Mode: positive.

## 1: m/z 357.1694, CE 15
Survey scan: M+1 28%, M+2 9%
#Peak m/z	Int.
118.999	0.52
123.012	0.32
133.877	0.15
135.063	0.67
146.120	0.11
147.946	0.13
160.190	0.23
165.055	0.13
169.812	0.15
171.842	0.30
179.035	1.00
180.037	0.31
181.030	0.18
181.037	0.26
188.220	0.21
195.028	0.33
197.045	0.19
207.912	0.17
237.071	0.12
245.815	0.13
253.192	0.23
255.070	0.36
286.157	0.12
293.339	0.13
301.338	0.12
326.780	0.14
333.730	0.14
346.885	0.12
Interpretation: Fragments: 197.045 C9H9O5+, 195.028 C9H7O5+, 179.035 C9H7O4+, 165.055 C9H9O3+, 135.063 C5H11O4+, 118.999 C3H3O5+. Ion formula probably C21H25O5+. Much of the strong signal is not assigned to this ion. Elutes at 1161 s.

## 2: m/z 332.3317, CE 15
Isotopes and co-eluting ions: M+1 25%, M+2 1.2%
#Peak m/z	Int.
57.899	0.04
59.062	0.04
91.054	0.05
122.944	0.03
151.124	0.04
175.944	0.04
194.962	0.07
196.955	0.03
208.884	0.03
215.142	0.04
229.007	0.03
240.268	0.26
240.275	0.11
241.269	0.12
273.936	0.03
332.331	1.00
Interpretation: Main product ions: 240.268 C16H34N+, 91.054 C7H7+. [M]+ of C23H42N: Benzyl-dimethyl-tetradecylammonium, CCCCCCCCCCCCCC[N+](C)(C)Cc1ccccc1, or an isomer much like it. Elutes at 1143 s.

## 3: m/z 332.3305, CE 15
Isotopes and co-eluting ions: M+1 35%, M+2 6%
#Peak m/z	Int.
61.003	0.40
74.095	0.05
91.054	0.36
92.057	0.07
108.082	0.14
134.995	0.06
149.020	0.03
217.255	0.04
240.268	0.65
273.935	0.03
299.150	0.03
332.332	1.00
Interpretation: Main product ions: 240.268 C16H34N+, 91.054 C7H7+. [M]+ of C23H42N; a weak lead is Benzyl-dimethyl-tetradecylammonium, CCCCCCCCCCCCCC[N+](C)(C)Cc1ccccc1 or something close to it. Elutes at 1164 s.
Chance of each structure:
  Benzyl-dimethyl-tetradecylammonium, CCCCCCCCCCCCCC[N+](C)(C)Cc1ccccc1 as [M]+ (56%)
  N-benzyl-14-methylpentadecan-1-amine, CC(C)CCCCCCCCCCCCCNCc1ccccc1 as [M+H]+ (6%)
  Piptamine(antibiotic), CCCCCCCCCCCCCCCN(C)Cc1ccccc1 as [M+H]+ (6%)
  none of these (32%)

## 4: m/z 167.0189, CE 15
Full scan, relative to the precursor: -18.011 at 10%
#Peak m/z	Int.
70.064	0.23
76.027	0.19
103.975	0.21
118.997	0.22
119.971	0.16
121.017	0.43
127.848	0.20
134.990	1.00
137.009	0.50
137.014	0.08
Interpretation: Mass differences fit CH2O to 137.009. No confident formula. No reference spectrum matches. Elutes at 1156 s.

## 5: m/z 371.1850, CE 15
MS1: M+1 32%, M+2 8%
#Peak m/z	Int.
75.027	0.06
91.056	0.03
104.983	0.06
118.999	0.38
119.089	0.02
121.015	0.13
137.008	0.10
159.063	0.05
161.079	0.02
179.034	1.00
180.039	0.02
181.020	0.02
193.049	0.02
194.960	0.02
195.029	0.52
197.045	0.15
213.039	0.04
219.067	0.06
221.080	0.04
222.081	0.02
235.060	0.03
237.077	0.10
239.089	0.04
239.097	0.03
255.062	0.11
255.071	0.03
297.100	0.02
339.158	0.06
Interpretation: No confident formula. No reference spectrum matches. Elutes at 1159 s.

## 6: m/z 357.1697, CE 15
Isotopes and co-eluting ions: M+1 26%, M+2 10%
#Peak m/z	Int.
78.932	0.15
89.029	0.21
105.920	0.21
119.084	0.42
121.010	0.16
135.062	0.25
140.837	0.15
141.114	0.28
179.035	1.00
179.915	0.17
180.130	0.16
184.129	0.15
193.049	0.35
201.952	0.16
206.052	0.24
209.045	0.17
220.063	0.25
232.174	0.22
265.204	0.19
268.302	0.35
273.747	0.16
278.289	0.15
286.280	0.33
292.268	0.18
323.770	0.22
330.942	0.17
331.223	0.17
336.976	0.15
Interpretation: Peaks explained: 209.045 C10H9O5+, 193.049 C10H9O4+, 179.035 C9H7O4+, 119.084 C9H11+. Ion formula probably C21H25O5+. Much of the strong signal is not assigned to this ion. Elutes at 1151 s.

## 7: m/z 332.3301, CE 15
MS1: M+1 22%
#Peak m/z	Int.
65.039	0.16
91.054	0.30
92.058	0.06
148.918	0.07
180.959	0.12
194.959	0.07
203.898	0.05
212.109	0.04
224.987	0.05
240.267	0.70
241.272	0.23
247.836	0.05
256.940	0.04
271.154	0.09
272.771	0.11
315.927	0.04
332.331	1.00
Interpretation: [M]+ of C23H42N; a weak lead is Benzyl-dimethyl-tetradecylammonium, CCCCCCCCCCCCCC[N+](C)(C)Cc1ccccc1 or something close to it. A better scan would help confirm this. Elutes at 1133 s.
Chance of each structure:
  Benzyl-dimethyl-tetradecylammonium, CCCCCCCCCCCCCC[N+](C)(C)Cc1ccccc1 as [M]+ (52%)
  Piptamine(antibiotic), CCCCCCCCCCCCCCCN(C)Cc1ccccc1 as [M+H]+ (6%)
  N-benzylhexadecan-1-amine, CCCCCCCCCCCCCCCCNCc1ccccc1 as [M+H]+ (5%)
  none of these (37%)

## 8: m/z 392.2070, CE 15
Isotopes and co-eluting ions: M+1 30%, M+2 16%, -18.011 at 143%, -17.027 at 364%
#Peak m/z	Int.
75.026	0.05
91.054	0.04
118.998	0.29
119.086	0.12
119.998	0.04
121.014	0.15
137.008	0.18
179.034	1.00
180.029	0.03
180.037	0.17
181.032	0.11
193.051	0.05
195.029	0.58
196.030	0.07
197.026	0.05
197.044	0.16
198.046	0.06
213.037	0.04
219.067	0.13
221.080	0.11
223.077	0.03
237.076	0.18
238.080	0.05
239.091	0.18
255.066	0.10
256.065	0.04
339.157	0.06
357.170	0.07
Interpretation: Candidate ion formulas, none certain: C21H30NO6+ (84% of fragment height). Under C21H30NO6+: fragment formulas: 195.029 C9H7O5+, 179.034 C9H7O4+, 118.998 C3H3O5+. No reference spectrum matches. Elutes at 1138 s.

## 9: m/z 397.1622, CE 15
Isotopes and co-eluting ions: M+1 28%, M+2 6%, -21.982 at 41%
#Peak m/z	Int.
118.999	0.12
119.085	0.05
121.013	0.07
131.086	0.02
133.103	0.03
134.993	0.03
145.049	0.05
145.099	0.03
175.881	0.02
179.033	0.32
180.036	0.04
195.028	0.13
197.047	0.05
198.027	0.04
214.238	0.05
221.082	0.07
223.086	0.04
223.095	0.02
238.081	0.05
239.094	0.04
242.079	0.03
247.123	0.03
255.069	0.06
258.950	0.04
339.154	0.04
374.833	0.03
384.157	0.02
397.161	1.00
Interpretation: No confident formula. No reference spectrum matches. Elutes at 1131 s.

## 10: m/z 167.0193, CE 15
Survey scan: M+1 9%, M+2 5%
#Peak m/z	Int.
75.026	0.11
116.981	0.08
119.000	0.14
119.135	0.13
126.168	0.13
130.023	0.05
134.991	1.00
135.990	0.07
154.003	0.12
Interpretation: Candidate ion formulas, none certain: C5H11O2S2+ (56% of fragment height). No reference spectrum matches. Elutes at 1135 s.

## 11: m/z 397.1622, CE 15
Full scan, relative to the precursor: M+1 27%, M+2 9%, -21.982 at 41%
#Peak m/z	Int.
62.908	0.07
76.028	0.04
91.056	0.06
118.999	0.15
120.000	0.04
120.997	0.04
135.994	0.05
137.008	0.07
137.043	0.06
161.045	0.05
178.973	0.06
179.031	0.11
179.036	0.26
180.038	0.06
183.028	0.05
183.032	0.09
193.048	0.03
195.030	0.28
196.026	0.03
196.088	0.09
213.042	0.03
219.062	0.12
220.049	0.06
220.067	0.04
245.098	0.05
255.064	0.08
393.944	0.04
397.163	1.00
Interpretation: No confident formula. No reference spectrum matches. Elutes at 1141 s.

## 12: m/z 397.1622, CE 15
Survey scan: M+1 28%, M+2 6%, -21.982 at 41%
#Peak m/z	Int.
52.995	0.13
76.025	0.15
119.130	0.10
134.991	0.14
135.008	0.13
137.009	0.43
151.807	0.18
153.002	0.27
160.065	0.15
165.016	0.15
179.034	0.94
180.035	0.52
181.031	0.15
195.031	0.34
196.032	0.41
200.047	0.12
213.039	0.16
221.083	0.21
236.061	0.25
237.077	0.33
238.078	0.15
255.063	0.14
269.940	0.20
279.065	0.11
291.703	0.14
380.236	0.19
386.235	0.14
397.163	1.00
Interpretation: No confident formula. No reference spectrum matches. Elutes at 1130 s.

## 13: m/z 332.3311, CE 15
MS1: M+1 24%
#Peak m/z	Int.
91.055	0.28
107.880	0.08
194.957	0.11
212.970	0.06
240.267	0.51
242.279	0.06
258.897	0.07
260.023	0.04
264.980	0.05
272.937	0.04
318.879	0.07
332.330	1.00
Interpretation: Fragment formulas: 240.267 C16H34N+, 91.055 C7H7+. [M]+ of C23H42N; a weak lead is Benzyl-dimethyl-tetradecylammonium, CCCCCCCCCCCCCC[N+](C)(C)Cc1ccccc1 or something close to it. Likely class: Benzene and substituted derivatives. Elutes at 1153 s.
Chance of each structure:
  Benzyl-dimethyl-tetradecylammonium, CCCCCCCCCCCCCC[N+](C)(C)Cc1ccccc1 as [M]+ (56%)
  N-benzyl-14-methylpentadecan-1-amine, CC(C)CCCCCCCCCCCCCNCc1ccccc1 as [M+H]+ (7%)
  N-benzylhexadecan-1-amine, CCCCCCCCCCCCCCCCNCc1ccccc1 as [M+H]+ (6%)
  none of these (31%)

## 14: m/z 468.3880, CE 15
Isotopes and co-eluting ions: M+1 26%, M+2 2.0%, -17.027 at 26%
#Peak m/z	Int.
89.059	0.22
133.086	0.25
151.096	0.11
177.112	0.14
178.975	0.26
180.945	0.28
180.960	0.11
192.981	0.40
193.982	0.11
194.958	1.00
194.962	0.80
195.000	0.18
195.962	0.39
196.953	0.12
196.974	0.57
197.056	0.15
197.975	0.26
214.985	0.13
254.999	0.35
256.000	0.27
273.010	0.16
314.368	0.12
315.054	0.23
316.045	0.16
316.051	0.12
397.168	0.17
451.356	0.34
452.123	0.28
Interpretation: Ion formula probably C24H54NO7+. The call may need more than this one scan. Much of the strong signal is not assigned to this ion. Elutes at 1163 s.

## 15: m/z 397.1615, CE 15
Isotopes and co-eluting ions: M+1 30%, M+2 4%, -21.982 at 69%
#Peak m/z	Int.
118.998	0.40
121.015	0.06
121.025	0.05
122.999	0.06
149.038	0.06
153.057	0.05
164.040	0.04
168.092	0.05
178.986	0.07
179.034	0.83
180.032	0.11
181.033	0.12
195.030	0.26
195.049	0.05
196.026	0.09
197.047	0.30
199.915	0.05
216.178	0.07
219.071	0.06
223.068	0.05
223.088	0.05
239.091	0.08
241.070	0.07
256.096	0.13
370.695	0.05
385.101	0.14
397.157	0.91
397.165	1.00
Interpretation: No confident formula. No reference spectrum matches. Elutes at 1151 s.

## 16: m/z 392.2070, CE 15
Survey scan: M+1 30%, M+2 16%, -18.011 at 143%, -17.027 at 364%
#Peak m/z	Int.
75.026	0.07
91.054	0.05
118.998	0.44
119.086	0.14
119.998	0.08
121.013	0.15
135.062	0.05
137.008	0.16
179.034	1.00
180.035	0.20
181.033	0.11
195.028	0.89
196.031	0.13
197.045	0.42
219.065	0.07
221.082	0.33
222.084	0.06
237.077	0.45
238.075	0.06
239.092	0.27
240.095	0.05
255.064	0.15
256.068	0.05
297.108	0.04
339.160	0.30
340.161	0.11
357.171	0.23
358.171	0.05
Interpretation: Mass differences fit H2O + NH3 to 357.171. Candidate ion formulas, none certain: C21H30NO6+ (83% of fragment height). Under C21H30NO6+: main product ions: 237.077 C12H13O5+, 195.028 C9H7O5+, 179.034 C9H7O4+. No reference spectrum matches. Elutes at 1138 s.

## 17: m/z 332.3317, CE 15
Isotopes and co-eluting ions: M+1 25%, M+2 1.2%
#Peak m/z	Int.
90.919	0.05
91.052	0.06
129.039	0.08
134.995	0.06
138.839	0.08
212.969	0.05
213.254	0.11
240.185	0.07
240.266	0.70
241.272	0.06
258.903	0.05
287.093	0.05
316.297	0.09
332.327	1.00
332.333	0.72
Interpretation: [M]+ of C23H42N; probably Benzyl-dimethyl-tetradecylammonium, CCCCCCCCCCCCCC[N+](C)(C)Cc1ccccc1 or a near isomer. A better scan would help confirm this. Elutes at 1143 s.
Chance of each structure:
  Benzyl-dimethyl-tetradecylammonium, CCCCCCCCCCCCCC[N+](C)(C)Cc1ccccc1 as [M]+ (36%)
  N-benzylhexadecan-1-amine, CCCCCCCCCCCCCCCCNCc1ccccc1 as [M+H]+ (6%)
  Piptamine(antibiotic), CCCCCCCCCCCCCCCN(C)Cc1ccccc1 as [M+H]+ (5%)
  none of these (53%)

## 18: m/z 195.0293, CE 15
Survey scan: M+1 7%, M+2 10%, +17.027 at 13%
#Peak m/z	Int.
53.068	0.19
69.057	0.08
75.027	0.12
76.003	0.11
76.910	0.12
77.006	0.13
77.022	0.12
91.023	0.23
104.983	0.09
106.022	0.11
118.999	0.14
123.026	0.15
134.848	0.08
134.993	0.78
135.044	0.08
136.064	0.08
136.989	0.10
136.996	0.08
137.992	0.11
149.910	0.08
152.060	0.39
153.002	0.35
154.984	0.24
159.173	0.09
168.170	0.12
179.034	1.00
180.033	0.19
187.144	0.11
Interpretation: No confident formula. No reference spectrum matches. Elutes at 1152 s.

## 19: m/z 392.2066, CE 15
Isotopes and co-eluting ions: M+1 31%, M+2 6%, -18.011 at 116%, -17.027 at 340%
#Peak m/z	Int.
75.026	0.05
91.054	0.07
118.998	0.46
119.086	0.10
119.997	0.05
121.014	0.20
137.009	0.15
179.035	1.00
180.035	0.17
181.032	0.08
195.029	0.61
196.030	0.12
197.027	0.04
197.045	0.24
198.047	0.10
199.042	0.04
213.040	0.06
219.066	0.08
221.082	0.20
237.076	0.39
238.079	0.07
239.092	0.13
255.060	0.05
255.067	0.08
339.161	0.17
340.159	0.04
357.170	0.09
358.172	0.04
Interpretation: No confident formula. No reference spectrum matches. Elutes at 1159 s.

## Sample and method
Instrument: Waters SYNAPT G2-S
